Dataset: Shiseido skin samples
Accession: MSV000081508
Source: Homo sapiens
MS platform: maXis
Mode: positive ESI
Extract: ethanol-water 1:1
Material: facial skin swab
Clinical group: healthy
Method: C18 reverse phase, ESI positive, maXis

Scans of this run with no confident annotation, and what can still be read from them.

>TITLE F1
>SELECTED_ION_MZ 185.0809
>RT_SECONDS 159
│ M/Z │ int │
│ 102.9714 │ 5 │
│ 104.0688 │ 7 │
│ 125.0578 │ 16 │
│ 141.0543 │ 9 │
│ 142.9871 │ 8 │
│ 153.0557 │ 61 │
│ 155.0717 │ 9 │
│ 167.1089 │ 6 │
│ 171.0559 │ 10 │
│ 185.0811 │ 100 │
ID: [M+H]+ of C9H12O4; best candidate, uncertain: 3,4,5-Trimethoxyphenol, COc1cc(O)cc(OC)c1OC. Estimated probability 0.52.
Peaks: 185.0811: C9H13O4+ precursor; 155.0717: C8H11O3+ loss of CH2O; 153.0557: C8H9O3+ loss of CH4O; 141.0543: C7H9O3+ loss of C2H4O
Structure candidates for C9H12O4 [M+H]+, most likely first: 3,4,5-Trimethoxyphenol, COc1cc(O)cc(OC)c1OC: 0.52; other: 0.48

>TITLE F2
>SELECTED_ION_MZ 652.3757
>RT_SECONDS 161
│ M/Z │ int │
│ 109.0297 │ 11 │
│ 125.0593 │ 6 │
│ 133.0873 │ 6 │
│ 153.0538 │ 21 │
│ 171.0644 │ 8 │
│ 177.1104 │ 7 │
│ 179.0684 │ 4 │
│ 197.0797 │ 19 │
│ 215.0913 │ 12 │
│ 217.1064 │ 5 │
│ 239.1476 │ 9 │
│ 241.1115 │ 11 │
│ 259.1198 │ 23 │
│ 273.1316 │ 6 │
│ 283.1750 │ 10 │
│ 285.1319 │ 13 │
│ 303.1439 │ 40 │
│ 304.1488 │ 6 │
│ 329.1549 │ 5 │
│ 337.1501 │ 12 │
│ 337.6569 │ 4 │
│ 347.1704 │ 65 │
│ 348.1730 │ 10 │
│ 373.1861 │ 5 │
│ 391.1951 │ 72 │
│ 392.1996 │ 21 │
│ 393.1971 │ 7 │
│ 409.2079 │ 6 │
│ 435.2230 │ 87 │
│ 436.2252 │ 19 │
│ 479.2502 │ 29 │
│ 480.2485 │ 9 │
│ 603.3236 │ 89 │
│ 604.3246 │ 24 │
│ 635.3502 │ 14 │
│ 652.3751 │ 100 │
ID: Mass differences fit NH3 to 635.3502. Candidate ion formulas, none certain: C33H54N3O10+ (score 0.12, explains 100%); C40H50N3O5+ (score 0.10, explains 100%).

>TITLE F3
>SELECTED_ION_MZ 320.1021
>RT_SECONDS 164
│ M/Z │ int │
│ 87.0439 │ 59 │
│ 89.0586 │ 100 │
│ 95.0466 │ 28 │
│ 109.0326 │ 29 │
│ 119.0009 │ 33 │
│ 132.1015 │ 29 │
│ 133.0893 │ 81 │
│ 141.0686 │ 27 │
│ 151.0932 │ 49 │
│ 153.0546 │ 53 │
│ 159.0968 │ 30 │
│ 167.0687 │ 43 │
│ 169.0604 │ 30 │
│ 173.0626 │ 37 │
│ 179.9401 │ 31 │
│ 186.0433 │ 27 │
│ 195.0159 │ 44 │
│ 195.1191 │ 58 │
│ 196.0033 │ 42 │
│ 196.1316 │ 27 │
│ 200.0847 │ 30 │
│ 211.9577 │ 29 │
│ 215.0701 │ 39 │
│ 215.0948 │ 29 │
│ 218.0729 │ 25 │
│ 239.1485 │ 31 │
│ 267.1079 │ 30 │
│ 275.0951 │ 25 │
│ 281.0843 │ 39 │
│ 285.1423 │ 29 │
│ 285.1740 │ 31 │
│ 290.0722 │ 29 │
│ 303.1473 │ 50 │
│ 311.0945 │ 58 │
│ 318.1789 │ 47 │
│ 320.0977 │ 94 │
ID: Fragments with one fitting formula: 89.0586 C4H9O2+, 87.0439 C4H7O2+.

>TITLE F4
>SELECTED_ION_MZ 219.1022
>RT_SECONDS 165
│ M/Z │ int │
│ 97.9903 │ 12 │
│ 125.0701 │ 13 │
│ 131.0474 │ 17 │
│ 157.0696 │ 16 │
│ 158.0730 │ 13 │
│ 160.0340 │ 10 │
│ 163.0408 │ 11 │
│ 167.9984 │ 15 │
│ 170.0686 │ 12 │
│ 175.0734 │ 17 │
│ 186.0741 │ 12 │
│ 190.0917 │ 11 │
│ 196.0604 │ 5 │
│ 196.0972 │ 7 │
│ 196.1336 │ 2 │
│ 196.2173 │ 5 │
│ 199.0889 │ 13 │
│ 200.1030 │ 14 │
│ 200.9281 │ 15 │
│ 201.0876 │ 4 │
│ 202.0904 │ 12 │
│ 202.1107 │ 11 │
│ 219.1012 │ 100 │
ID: Best ion formula, uncertain: C13H15O3+. This scan alone may not settle the call. Much of the strong signal is not assigned to this ion.

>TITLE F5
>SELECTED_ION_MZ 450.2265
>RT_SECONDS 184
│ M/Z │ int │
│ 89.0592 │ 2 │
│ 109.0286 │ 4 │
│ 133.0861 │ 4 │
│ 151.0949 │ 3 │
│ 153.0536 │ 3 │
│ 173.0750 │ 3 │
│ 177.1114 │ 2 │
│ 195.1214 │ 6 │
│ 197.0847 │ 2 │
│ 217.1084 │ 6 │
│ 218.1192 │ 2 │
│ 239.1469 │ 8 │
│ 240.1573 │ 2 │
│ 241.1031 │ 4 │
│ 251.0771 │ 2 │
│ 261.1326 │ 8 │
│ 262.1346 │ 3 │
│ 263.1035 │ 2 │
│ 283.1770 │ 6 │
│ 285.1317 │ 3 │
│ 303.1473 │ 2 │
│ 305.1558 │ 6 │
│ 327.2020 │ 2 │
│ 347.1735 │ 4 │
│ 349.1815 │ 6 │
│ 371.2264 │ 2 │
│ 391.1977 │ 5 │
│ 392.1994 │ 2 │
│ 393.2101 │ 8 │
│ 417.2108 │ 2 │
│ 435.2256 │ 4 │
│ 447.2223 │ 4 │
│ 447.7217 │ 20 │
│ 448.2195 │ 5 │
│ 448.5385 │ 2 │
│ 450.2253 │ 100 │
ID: Fragments with one fitting formula: 89.0592 C4H9O2+.

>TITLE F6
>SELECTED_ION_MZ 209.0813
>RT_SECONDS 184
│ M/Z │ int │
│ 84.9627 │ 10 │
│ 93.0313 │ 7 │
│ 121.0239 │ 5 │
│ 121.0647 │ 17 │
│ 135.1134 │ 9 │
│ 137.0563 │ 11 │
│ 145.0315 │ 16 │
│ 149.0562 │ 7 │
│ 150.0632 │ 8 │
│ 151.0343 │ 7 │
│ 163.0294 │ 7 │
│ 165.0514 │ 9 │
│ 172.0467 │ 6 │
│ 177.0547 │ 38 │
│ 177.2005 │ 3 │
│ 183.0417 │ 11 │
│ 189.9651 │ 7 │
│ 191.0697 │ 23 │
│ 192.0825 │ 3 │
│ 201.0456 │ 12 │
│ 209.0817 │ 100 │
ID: Likely formula C11H12O4 ([M+H]+, ion C11H13O4+).

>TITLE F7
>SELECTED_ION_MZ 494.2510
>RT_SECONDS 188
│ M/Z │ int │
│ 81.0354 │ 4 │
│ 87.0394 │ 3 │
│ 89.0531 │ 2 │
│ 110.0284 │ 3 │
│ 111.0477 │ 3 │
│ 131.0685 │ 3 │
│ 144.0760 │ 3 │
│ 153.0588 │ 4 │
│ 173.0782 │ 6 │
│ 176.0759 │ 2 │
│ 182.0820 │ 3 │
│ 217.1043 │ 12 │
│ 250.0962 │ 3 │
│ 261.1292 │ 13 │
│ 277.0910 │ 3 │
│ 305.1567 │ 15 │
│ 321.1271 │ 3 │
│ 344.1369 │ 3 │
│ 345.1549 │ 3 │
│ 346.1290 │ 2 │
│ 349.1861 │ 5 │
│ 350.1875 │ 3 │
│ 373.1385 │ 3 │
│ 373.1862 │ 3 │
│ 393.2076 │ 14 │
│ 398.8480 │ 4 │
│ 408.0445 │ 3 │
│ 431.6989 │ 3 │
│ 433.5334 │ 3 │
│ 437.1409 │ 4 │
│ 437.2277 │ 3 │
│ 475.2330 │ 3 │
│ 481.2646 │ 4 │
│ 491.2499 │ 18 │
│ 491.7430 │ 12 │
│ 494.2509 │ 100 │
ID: Fragments with one fitting formula: 81.0354 C5H5O+.

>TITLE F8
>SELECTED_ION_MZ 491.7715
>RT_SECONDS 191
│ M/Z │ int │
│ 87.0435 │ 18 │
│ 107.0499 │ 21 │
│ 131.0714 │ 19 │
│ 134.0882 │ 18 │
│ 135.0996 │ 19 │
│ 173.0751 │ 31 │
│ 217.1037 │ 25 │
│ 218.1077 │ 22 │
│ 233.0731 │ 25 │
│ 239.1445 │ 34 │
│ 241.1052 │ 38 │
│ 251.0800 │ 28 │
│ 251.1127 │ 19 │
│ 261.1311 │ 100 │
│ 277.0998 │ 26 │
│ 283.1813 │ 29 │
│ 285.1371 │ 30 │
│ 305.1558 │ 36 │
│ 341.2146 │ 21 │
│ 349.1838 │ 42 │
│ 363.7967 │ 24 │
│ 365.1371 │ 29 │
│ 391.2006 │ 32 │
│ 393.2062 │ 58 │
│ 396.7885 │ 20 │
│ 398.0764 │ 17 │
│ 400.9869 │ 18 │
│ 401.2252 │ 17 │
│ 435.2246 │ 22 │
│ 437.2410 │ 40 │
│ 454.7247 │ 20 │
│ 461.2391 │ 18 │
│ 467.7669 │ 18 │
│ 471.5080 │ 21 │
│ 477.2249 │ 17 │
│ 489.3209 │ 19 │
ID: Fragments with one fitting formula: 87.0435 C4H7O2+.

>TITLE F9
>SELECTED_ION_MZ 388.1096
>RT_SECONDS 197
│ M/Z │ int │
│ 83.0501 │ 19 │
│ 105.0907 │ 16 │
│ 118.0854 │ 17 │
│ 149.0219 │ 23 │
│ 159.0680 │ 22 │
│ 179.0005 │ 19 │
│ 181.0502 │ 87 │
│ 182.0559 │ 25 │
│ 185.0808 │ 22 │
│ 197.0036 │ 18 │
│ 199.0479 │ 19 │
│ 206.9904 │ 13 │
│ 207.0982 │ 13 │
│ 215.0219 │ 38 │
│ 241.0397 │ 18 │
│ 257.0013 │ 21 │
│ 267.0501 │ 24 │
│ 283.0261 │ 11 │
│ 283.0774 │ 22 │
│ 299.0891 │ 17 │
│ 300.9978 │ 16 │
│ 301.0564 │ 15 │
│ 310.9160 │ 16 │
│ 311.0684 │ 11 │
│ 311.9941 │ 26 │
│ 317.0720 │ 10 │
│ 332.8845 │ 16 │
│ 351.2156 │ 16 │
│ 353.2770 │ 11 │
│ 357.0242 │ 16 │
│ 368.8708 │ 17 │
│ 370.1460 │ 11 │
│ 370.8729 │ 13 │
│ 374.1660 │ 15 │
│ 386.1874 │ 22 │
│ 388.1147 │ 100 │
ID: Fragments with one fitting formula: 118.0854 C5H12NO2+, 105.0907 C5H13O2+.

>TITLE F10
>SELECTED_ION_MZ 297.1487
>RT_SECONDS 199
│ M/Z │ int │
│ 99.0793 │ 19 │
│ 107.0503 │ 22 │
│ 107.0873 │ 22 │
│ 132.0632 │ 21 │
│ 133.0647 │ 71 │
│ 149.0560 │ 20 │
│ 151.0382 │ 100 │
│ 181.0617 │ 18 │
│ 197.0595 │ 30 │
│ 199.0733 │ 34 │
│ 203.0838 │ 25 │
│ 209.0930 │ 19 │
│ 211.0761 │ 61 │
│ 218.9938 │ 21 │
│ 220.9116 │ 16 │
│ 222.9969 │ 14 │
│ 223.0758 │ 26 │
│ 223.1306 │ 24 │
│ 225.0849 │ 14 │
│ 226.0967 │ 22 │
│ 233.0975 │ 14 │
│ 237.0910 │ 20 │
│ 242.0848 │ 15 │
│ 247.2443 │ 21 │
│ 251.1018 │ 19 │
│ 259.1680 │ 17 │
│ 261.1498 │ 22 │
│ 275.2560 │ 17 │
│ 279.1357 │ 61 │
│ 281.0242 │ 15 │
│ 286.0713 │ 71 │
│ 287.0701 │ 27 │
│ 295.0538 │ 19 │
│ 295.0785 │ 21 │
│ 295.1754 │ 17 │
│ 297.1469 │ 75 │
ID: Best ion formula, uncertain: C19H21O3+.

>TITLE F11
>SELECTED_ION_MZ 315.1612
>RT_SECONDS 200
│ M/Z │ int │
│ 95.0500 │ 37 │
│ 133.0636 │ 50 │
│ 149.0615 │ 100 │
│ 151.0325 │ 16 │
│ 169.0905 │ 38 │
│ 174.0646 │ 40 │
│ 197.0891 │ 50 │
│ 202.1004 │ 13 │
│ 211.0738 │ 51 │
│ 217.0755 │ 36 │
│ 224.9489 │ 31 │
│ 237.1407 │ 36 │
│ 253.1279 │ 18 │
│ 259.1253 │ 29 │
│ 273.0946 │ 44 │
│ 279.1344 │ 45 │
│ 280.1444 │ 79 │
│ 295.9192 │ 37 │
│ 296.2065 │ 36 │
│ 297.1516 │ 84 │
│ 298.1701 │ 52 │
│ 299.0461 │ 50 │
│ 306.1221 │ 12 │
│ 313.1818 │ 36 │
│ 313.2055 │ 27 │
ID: Best ion formula, uncertain: C19H23O4+. This scan alone may not settle the call.

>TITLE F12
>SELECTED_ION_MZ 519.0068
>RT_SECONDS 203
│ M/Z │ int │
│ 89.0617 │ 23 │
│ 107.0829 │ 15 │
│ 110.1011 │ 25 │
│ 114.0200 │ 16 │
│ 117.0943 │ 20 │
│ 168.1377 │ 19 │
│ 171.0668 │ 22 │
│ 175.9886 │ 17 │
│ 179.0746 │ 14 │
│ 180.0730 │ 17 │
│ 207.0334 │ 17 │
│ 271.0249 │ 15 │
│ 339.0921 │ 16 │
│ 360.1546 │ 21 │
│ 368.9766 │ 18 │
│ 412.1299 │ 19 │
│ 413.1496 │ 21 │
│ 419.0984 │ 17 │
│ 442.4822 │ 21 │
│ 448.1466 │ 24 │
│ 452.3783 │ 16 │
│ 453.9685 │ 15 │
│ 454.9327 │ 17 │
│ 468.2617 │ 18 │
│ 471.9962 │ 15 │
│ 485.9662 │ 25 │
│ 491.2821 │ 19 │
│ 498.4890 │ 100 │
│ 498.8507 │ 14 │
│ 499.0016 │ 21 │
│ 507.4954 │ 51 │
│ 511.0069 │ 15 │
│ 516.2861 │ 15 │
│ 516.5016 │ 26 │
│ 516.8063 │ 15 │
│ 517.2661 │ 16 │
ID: Mass differences fit HF to 499.0016. Fragments with one fitting formula: 114.0200 C4H4NO3+.

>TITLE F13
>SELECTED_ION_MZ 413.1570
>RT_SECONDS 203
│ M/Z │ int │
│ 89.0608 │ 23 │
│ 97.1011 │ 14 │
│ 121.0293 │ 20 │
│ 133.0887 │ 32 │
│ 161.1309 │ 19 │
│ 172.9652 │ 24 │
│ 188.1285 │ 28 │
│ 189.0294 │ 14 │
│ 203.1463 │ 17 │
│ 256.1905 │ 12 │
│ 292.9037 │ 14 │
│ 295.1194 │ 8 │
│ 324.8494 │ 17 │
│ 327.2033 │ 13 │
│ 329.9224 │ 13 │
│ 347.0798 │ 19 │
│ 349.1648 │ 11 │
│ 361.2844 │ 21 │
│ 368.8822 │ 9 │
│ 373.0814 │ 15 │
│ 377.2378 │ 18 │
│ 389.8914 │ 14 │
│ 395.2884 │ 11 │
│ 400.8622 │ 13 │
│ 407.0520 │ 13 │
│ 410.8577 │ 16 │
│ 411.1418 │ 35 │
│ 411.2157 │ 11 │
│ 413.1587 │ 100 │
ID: Fragments with one fitting formula: 97.1011 C7H13+, 89.0608 C4H9O2+.

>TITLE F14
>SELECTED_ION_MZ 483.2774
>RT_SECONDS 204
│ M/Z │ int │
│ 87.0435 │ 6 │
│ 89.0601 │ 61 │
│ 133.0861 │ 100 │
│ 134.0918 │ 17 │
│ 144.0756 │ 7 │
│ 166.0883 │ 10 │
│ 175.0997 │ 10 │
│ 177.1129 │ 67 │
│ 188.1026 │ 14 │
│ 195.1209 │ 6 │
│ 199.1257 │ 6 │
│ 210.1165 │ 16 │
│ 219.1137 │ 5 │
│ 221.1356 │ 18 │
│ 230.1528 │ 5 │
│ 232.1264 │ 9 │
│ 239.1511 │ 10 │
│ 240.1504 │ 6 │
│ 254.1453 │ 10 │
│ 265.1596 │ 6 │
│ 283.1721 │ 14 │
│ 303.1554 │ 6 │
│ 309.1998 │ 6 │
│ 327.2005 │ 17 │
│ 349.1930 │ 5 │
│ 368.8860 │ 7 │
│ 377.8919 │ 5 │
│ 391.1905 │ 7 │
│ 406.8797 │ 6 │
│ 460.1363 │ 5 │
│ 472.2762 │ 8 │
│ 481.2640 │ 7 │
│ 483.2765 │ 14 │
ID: Fragments with one fitting formula: 89.0601 C4H9O2+, 87.0435 C4H7O2+.

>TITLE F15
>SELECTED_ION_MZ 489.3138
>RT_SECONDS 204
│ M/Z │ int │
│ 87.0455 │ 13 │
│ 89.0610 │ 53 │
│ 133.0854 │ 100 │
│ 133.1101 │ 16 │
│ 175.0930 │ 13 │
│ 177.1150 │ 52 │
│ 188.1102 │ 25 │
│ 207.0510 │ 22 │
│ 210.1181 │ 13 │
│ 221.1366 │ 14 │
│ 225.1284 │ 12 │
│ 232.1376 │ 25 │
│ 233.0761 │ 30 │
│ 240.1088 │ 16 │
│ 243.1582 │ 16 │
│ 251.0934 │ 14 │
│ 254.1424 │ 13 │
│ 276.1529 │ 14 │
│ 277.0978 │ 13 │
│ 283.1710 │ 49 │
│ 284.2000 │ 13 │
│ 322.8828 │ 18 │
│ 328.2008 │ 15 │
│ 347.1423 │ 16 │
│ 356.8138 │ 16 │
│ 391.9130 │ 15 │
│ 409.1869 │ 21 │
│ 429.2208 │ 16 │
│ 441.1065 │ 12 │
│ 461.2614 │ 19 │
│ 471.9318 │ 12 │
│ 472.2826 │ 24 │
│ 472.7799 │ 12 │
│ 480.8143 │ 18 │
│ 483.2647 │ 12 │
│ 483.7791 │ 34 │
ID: Fragments with one fitting formula: 89.0610 C4H9O2+, 87.0455 C4H7O2+.

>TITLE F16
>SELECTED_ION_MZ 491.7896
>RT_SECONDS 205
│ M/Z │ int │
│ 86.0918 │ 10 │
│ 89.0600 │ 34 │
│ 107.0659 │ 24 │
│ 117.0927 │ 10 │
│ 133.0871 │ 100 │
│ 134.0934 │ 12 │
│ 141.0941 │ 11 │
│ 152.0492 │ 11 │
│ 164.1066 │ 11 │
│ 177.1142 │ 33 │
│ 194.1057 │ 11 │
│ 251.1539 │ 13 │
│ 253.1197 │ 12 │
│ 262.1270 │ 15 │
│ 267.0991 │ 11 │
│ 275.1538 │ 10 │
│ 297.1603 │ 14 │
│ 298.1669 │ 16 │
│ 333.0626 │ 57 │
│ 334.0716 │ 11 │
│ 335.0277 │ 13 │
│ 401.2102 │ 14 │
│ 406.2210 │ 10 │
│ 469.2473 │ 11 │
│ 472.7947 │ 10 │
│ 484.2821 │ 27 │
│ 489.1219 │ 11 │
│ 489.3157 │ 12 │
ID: Fragments with one fitting formula: 117.0927 C6H13O2+, 89.0600 C4H9O2+.
